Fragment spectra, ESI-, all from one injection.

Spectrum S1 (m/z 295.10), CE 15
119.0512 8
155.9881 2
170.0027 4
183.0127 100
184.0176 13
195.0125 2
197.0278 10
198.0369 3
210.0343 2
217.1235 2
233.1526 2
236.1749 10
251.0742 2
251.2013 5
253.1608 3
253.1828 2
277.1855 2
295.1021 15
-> No confident formula. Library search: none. RT = 10.3 min

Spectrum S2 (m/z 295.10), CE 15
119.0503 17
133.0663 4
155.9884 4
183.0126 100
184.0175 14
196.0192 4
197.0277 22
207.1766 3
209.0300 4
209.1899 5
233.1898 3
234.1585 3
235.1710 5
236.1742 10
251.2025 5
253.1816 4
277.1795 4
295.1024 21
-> No confident formula. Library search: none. RT = 10.5 min

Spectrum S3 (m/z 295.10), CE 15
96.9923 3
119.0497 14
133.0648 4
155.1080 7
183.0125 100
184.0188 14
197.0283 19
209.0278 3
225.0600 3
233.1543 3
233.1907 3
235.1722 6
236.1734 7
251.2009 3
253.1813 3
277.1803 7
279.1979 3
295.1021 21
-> No confident formula. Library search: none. RT = 10.5 min

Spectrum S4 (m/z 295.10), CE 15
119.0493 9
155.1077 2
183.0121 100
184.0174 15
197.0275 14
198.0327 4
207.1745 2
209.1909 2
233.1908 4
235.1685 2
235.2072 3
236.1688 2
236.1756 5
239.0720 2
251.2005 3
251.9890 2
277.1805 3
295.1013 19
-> No confident formula. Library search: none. RT = 10.5 min

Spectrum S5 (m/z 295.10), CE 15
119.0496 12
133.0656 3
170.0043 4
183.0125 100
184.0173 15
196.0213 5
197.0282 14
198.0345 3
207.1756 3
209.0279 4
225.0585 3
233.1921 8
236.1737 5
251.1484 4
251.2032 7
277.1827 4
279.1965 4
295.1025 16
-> No confident formula. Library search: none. RT = 10.6 min

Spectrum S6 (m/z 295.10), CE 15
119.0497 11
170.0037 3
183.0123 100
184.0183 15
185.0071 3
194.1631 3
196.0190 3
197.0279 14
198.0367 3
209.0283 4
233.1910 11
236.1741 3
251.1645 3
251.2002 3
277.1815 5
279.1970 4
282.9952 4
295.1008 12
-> No confident formula. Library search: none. RT = 10.6 min

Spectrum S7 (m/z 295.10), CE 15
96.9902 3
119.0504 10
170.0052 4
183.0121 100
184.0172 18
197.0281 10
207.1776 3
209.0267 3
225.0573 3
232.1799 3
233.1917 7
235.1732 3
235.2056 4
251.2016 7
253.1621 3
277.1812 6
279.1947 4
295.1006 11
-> No confident formula. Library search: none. RT = 10.7 min

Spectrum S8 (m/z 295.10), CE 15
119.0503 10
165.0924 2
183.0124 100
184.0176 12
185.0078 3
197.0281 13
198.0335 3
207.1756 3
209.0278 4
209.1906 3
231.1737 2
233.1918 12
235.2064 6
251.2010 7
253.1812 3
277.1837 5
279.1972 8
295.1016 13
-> No confident formula. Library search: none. RT = 10.7 min

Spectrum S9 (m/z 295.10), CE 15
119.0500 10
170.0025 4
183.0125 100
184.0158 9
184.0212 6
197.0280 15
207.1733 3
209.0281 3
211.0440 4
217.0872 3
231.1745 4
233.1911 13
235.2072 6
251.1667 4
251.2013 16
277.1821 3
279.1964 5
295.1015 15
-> No confident formula. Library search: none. RT = 10.8 min

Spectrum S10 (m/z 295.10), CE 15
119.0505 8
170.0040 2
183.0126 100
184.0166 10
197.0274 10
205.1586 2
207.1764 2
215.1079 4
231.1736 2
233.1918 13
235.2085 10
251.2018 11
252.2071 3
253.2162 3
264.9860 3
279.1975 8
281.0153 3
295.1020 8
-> No confident formula. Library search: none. RT = 10.9 min

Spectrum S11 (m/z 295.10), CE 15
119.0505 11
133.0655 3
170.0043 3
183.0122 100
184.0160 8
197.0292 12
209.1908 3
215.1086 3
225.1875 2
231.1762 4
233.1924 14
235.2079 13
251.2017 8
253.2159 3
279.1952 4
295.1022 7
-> No confident formula. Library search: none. RT = 10.9 min

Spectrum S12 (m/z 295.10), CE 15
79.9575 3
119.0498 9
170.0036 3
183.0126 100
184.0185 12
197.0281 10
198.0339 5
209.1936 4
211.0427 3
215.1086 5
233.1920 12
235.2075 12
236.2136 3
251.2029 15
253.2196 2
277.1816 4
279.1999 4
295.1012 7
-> No confident formula. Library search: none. RT = 11.0 min

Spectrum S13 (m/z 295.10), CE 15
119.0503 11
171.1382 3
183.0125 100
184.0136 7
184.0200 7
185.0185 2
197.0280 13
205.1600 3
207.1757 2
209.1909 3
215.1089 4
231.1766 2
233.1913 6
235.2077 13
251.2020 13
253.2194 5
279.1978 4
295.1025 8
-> No confident formula. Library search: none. RT = 11.1 min

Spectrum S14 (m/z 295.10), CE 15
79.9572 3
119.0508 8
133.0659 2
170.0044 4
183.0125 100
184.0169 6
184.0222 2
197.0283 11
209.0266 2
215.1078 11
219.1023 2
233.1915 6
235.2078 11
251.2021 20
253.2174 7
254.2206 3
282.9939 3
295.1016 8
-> No confident formula. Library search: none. RT = 11.2 min

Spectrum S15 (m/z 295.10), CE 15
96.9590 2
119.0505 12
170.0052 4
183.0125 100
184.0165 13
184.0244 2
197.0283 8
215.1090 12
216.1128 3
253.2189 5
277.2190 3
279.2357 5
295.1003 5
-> No confident formula. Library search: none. RT = 11.7 min

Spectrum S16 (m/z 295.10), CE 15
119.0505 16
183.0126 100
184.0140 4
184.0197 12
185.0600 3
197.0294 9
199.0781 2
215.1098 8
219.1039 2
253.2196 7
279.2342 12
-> No confident formula. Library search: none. RT = 11.8 min

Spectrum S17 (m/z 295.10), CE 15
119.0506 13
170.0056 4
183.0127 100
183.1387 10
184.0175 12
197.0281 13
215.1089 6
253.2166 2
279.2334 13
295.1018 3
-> No confident formula. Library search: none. RT = 11.9 min

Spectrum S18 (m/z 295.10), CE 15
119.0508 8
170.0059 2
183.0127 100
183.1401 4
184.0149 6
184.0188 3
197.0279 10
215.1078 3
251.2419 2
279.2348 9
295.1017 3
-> No confident formula. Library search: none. RT = 11.9 min

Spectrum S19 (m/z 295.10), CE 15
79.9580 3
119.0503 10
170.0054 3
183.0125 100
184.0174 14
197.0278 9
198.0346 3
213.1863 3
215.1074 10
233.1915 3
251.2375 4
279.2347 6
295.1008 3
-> No confident formula. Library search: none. RT = 11.9 min

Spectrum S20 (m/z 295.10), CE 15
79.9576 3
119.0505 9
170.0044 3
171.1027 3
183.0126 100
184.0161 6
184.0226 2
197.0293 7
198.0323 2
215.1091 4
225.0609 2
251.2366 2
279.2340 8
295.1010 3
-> No confident formula. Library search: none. RT = 12.0 min

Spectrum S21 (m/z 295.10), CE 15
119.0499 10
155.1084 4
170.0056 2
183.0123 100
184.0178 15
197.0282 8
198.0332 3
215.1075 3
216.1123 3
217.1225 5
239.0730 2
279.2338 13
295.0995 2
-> No confident formula. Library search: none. RT = 12.1 min

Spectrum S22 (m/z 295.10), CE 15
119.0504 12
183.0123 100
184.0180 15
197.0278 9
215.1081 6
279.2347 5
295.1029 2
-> No confident formula. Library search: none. RT = 12.1 min

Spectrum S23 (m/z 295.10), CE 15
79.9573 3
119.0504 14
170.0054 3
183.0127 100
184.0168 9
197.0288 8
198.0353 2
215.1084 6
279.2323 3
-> No confident formula. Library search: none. RT = 12.1 min

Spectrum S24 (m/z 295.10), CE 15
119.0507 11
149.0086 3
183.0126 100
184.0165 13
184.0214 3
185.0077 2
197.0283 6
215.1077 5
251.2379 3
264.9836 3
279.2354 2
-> No confident formula. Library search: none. RT = 12.2 min

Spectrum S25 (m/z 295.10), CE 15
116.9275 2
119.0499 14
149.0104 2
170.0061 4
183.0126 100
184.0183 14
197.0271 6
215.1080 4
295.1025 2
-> No confident formula. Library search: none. RT = 12.3 min

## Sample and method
Acquired on: Waters SYNAPT G2-S
